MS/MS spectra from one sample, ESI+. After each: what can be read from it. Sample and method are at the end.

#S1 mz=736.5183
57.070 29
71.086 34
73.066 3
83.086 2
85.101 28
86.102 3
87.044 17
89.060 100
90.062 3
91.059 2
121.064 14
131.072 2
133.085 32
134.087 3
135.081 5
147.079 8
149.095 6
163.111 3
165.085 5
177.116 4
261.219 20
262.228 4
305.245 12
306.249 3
Small ions: 89.060 C4H9O2+, 87.044 C4H7O2+, 85.101 C6H13+, 71.086 C5H11+, 57.070 C4H9+. Commonly read as 89.060 (polyethylene glycol unit), though other structures fit. No confident formula. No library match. Eluted at 9.5 min.

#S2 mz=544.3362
55.054 28 C4H7+
56.053 3
57.034 24 C3H5O+
57.070 31 C4H9+
67.054 20 C5H7+
69.070 49 C5H9+
70.073 6
71.082 14
79.053 8 C6H7+
81.070 33 C6H9+
83.047 3
83.086 40 C6H11+
84.090 4
85.099 4
86.097 100 C5H12N+
87.101 6
88.111 3
93.069 16 C7H9+
95.085 31 C7H11+
96.090 2
97.066 6 C6H9O+
97.100 27 C7H13+
103.038 4
104.107 7 C5H14NO+
107.084 14 C8H11+
109.100 15 C8H13+
111.080 5 C7H11O+
111.116 7 C8H15+
121.101 17 C9H13+
125.094 3
135.116 10 C10H15+
146.980 100 C2H5NaO4P+
147.989 3
149.131 4
339.284 14 C19H40NaO3+
340.288 3
Likely the lipid LPC 18:1 (C26H52NO7P, [M+Na]+). Eluted at 9.9 min.

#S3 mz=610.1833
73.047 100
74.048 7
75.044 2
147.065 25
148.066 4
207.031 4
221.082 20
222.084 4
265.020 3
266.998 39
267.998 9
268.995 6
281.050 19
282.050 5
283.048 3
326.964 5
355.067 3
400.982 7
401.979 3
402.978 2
Reads as siloxane background ion. Eluted at 10.6 min.

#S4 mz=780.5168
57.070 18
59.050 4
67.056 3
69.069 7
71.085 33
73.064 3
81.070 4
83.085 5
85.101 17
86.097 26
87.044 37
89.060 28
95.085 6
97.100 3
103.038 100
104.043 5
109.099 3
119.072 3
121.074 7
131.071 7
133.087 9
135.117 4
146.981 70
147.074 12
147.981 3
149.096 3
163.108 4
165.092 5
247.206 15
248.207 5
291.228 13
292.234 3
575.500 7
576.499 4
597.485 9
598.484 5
Small ions: 103.038 C4H7O3+, 95.085 C7H11+, 89.060 C4H9O2+, 87.044 C4H7O2+, 86.097 C5H12N+, 85.101 C6H13+, 83.085 C6H11+, 71.085 C5H11+, 69.069 C5H9+, 57.070 C4H9+. Commonly read as 89.060 (polyethylene glycol unit), 86.097 (leucine or isoleucine immonium), though other structures fit. No confident formula. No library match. Eluted at 11.8 min.

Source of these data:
Organism listed for the study: Fungi
MS platform: 6520B Q-TOF LC/MS
Study design: Fungal extracts were analysed by LC-MS/MS for molecular networking in GNPS, aiming at nonribosomal peptide discovery.
Project: Fungi 20211126 Molecular networking parameters
Tags: Fungi, NRPs, GNPS
